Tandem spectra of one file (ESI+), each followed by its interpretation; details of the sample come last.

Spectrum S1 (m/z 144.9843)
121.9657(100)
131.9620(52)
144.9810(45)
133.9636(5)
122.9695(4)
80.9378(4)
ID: Reads as inorganic or metal-containing ion. A better scan would help confirm this. Estimated probability 0.65. Retention time: 9.8 min.

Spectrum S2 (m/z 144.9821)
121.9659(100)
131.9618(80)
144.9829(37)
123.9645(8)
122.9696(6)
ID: Reads as inorganic or metal-containing ion. Estimated probability 0.80. Retention time: 9.8 min.

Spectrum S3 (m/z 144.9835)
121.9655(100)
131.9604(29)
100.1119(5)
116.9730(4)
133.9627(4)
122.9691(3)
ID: Reads as inorganic or metal-containing ion. Estimated probability 0.80. Retention time: 9.8 min.

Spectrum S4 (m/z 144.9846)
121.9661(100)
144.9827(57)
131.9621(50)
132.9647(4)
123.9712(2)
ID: Likely chromium adduct ion: CrC2H7NO3+. Estimated probability 0.86. Retention time: 9.9 min.

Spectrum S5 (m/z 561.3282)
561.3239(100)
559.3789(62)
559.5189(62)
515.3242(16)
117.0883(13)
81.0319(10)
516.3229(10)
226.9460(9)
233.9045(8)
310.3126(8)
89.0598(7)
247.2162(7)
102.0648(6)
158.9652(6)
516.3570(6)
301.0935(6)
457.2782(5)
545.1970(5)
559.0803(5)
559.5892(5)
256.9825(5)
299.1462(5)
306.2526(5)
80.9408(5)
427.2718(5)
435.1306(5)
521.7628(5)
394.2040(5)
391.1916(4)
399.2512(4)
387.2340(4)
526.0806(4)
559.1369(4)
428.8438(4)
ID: Precursor loses CH2O2 to 515.3242. Fragments with one fitting formula: 89.0598 C4H9O2+. Retention time: 9.9 min.

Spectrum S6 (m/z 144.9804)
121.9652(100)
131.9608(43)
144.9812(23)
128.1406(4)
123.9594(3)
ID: Reads as inorganic or metal-containing ion. Estimated probability 0.80. Retention time: 9.9 min.

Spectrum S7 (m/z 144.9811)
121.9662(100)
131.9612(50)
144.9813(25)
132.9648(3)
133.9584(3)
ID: Reads as inorganic or metal-containing ion. Estimated probability 0.80. Retention time: 9.9 min.

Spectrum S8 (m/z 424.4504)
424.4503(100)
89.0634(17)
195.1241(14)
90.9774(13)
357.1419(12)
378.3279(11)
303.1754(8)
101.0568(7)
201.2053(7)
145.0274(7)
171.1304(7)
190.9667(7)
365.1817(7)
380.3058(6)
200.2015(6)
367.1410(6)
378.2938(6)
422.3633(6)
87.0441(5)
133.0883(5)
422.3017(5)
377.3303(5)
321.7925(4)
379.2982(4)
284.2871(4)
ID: Tentative composition C28H58NO+. A better scan would help confirm this. Retention time: 9.9 min.

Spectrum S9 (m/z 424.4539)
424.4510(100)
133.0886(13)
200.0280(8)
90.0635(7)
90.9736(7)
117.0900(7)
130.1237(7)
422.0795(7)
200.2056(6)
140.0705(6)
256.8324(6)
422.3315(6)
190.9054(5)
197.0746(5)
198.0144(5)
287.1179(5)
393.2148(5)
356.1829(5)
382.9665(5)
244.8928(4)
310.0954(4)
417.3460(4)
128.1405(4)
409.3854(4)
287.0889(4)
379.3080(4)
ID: Tentative composition C28H58NO+. A better scan would help confirm this. Retention time: 10.0 min.

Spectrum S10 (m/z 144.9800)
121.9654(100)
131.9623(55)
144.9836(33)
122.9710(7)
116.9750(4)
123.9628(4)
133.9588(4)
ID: Reads as inorganic or metal-containing ion. Estimated probability 0.80. Retention time: 10.0 min.

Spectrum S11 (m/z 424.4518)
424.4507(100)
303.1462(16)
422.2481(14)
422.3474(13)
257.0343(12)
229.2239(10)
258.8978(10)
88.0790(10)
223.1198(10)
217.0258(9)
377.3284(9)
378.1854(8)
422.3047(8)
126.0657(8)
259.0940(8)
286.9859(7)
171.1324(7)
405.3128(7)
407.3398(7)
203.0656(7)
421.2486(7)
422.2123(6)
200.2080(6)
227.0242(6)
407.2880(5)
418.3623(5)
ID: Tentative composition C28H58NO+. A better scan would help confirm this. Retention time: 10.0 min.

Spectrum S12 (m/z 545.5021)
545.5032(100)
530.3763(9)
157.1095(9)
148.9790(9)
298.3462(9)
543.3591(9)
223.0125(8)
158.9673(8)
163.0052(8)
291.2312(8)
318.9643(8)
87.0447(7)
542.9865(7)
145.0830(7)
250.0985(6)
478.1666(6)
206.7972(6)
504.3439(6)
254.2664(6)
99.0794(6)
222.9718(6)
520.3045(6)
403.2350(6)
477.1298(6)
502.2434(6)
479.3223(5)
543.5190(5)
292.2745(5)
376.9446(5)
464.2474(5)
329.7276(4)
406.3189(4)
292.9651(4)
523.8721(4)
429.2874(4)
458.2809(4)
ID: Tentative composition C33H66N2NaO2+. Another ion of the same compound would help confirm this. Retention time: 10.0 min.

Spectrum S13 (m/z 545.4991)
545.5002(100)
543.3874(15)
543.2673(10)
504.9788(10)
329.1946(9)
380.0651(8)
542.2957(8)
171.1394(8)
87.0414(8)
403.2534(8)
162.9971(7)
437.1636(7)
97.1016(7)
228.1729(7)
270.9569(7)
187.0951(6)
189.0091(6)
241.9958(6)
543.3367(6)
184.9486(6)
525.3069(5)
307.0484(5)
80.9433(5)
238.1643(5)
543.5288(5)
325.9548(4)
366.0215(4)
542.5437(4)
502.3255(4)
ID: Tentative composition C33H66N2NaO2+. Another ion of the same compound would help confirm this. Retention time: 10.0 min.

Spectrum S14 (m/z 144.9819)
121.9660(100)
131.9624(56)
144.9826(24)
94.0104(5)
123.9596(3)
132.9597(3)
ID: Tentative composition C2H7ClO3P+. A better scan would help confirm this. Some main peaks are unassigned, so the spectrum may be mixed. Retention time: 10.0 min.

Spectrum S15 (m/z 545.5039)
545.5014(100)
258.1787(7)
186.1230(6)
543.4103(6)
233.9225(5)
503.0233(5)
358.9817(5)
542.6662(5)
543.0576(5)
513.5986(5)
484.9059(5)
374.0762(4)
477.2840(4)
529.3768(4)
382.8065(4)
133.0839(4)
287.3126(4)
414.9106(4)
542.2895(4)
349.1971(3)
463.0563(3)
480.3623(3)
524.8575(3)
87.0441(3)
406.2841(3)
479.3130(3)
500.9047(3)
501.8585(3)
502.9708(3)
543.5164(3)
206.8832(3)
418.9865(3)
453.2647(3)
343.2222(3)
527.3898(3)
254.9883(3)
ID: Tentative composition C33H66N2NaO2+. Another ion of the same compound would help confirm this. Retention time: 10.1 min.

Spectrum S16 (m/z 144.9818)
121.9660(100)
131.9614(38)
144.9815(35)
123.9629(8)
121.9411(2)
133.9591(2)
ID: Reads as inorganic or metal-containing ion. Estimated probability 0.80. Retention time: 10.1 min.

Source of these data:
Instrument: maXis
Study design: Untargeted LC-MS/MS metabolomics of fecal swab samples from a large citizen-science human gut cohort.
Run type: blank
Title: AmericanGut3K dataset
Accession: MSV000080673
